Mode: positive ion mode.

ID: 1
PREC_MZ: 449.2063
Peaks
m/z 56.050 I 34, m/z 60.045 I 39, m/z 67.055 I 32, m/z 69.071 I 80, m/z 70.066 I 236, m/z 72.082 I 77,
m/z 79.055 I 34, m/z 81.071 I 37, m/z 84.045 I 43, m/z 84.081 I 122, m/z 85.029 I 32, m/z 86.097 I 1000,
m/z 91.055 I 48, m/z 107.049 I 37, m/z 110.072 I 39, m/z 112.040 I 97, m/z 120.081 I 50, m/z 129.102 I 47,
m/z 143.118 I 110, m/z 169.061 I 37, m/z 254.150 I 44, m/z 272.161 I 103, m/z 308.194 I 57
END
Best ion formula, uncertain: C18H33N4O7S+. The call may need more than this one scan. Collision energy 27.5.

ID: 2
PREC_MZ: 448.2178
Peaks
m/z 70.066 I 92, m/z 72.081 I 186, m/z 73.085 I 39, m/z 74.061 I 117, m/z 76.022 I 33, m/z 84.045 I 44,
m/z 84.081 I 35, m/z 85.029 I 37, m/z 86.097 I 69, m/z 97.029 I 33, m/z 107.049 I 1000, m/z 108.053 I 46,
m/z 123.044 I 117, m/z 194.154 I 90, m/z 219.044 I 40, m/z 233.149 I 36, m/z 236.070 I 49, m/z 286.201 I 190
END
Best ion formula, uncertain: C20H34NO10+. Collision energy 27.5.

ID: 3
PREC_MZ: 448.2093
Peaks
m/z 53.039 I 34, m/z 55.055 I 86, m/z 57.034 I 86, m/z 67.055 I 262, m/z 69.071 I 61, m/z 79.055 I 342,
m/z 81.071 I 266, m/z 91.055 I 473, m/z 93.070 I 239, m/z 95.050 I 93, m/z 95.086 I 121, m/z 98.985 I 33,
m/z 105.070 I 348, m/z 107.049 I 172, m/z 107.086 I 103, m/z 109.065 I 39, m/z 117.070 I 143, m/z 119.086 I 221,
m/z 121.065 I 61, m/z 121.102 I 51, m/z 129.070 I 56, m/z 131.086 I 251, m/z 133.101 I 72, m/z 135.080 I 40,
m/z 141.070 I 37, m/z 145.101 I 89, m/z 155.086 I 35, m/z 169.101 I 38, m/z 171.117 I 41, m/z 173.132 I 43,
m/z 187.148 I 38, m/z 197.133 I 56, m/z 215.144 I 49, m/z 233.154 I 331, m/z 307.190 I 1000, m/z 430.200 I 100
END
Precursor loses C2H8NO4P to 307.190. Best ion formula, uncertain: C20H35NO8P+. Collision energy 27.5.

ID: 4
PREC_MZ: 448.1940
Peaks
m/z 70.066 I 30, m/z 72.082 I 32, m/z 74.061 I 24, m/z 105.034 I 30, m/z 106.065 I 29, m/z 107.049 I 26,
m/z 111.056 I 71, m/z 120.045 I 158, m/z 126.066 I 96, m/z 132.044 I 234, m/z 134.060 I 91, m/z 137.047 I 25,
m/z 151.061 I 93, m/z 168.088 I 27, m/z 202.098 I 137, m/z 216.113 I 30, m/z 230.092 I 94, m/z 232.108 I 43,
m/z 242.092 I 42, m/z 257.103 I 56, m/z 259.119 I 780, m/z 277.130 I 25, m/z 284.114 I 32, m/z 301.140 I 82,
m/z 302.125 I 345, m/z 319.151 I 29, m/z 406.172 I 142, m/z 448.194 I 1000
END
Tentatively NC1=NC2NCC(CNc3ccc(C(=O)NC(CCC(=O)O)C(=O)O)cc3)NC2C(=O)N1 or a related isomer (C19H25N7O6, [M+H]+). Class: Carboxylic acids and derivatives. Collision energy 27.5.
Structure candidates for C19H25N7O6 [M+H]+, most likely first: NC1=NC2NCC(CNc3ccc(C(=O)NC(CCC(=O)O)C(=O)O)cc3)NC2C(=O)N1 (0.37); not listed (0.63)

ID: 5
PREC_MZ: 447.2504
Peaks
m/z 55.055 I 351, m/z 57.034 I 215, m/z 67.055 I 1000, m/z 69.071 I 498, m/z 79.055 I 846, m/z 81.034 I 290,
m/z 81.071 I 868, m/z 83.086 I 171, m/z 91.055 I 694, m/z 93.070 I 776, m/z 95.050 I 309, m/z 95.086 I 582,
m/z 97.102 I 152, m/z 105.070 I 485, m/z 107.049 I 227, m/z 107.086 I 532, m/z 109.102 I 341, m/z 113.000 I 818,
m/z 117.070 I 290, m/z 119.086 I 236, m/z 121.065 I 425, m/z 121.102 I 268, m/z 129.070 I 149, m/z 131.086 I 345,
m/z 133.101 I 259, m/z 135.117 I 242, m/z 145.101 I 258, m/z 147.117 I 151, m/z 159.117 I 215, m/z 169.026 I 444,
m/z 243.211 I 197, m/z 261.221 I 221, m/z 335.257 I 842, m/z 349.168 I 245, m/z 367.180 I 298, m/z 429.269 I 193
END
Best ion formula, uncertain: C22H40O7P+. Collision energy 27.5.
Structure candidates for C22H39O7P [M+H]+, most likely first: CCC=CCC=CCC=CCCCCCCCC(=O)OCC(O)COP(=O)(O)OC (in silico) (0.17); not listed (0.83)

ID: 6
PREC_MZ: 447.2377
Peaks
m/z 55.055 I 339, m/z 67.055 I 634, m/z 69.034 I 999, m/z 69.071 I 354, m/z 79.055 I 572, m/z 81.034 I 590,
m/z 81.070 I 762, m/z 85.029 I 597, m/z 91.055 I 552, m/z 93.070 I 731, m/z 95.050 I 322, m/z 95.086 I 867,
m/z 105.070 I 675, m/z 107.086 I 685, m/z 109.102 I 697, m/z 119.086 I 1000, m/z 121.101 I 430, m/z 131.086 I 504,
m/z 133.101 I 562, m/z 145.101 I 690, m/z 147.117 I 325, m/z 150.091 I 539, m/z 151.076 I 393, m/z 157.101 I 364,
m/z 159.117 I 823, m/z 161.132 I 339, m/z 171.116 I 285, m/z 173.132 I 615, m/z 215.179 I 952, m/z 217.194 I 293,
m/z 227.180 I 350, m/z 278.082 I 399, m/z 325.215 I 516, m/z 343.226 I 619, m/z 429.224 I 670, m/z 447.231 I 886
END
Low-mass fragments fit 119.086 C9H11+, 109.102 C8H13+, 95.086 C7H11+, 93.070 C7H9+, 81.070 C6H9+. Collision energy 27.5.

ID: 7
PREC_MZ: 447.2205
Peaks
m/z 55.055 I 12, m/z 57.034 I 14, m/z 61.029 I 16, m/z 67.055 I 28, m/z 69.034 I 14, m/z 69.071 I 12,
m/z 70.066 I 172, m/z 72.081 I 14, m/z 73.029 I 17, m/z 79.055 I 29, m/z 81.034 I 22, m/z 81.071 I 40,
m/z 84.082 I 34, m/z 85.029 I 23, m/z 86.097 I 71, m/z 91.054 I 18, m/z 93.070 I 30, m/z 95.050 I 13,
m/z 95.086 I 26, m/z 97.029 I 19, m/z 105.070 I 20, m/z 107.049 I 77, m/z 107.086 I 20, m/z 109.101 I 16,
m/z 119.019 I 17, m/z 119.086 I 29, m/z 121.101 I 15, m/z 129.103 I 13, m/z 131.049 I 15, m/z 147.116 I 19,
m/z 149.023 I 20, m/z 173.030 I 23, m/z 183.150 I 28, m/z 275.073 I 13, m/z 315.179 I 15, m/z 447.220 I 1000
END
Low-mass fragments fit 107.049 C7H7O+, 93.070 C7H9+, 86.097 C5H12N+, 81.071 C6H9+, 79.055 C6H7+. Collision energy 27.5.

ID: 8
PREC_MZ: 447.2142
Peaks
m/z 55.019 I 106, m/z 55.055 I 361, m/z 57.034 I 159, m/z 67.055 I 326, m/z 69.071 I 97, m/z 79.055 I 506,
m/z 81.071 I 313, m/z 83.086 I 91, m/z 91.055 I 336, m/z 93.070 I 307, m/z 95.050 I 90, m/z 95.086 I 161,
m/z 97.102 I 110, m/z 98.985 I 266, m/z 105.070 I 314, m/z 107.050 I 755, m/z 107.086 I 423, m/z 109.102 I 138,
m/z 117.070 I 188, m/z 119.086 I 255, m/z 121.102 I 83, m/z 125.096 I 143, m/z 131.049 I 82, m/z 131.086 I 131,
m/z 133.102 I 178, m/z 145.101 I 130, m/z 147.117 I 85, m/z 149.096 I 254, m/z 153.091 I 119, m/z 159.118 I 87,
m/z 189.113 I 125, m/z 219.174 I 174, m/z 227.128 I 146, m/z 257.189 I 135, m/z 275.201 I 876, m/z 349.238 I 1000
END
Precursor loses H3PO4 to 349.238. Low-mass fragments fit 107.086 C8H11+, 107.050 C7H7O+, 105.070 C8H9+, 91.055 C7H7+, 81.071 C6H9+. Commonly read as 91.055 (benzyl or tropylium), though other structures fit. Candidate ion formulas, none certain: C21H36O8P+, score 0.61. The first would be C21H35O8P as [M+H]+. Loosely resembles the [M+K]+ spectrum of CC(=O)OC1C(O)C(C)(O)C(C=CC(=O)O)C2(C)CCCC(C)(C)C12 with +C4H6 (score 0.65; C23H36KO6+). Collision energy 27.5.

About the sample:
Species named by the depositors: Cucurbita moschata
Mass spectrometer: Q Exactive
Study: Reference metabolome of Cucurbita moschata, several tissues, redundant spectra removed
